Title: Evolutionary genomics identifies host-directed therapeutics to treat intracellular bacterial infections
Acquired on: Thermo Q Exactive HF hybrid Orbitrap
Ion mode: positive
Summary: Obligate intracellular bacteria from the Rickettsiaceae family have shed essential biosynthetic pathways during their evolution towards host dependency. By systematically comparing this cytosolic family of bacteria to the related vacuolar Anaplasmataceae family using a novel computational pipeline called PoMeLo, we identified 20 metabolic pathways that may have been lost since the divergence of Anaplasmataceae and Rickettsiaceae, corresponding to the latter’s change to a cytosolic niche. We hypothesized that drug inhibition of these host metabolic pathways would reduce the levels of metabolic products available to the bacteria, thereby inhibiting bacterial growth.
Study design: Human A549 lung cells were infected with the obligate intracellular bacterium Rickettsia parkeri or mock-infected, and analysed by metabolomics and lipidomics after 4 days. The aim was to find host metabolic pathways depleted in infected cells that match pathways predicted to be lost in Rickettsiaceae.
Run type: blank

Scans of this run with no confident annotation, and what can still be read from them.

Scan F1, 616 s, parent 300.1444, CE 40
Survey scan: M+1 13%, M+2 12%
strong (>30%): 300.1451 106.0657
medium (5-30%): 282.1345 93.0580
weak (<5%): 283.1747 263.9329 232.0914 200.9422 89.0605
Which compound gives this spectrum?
Neutral losses: H2O to 282.1345. Ranked ion formulas (unconfirmed): C14H22NO6+ (57% of fragment height). If right, neutral C14H21NO6, [M+H]+. If C14H22NO6+: fragment formulas: 282.1345 C14H20NO5+, 106.0657 C7H8N+, 89.0605 C4H9O2+.

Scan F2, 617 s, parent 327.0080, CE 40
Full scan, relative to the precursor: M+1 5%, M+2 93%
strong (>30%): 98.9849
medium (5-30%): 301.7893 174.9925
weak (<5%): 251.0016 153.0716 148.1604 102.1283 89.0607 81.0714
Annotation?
Tentative composition C9H19Cl3O4P+.

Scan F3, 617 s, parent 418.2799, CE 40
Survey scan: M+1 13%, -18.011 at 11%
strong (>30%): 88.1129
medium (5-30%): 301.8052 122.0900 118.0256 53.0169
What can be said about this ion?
Low-mass fragments fit 88.1129 C5H14N+. Ranked ion formulas (unconfirmed): C21H40NO7+ (45% of fragment height).

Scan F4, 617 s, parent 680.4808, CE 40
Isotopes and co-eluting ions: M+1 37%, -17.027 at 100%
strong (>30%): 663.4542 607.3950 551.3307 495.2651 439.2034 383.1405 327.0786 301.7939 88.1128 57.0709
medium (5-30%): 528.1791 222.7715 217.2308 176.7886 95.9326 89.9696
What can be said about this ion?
Ion formula C42H67NO4P+; adduct and structure open. This ion alone may not settle the call.

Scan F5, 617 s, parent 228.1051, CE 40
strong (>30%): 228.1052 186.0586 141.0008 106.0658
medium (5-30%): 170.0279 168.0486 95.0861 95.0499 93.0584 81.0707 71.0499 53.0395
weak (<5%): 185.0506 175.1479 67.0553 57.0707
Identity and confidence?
Likely metal adduct ion.

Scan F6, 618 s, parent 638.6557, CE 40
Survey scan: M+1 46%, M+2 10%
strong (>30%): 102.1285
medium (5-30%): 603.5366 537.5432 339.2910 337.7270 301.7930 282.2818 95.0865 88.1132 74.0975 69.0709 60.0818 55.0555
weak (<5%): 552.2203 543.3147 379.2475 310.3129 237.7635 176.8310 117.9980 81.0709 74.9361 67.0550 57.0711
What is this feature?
Low-mass fragments fit 102.1285 C6H16N+, 95.0865 C7H11+. Ranked ion formulas (unconfirmed): C40H84N3O2+ (44% of fragment height).

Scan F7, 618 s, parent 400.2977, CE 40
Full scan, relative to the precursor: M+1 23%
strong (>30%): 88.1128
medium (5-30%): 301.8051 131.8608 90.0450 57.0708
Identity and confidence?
Low-mass fragments fit 88.1128 C5H14N+. Ranked ion formulas (unconfirmed): C22H43NO3P+ (42% of fragment height).

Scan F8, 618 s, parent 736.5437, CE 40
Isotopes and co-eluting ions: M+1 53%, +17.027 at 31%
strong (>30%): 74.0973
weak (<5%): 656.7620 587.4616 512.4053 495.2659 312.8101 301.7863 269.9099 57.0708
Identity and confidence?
Low-mass fragments fit 74.0973 C4H12N+. Ranked ion formulas (unconfirmed): C46H75NO4P+ (55% of fragment height).
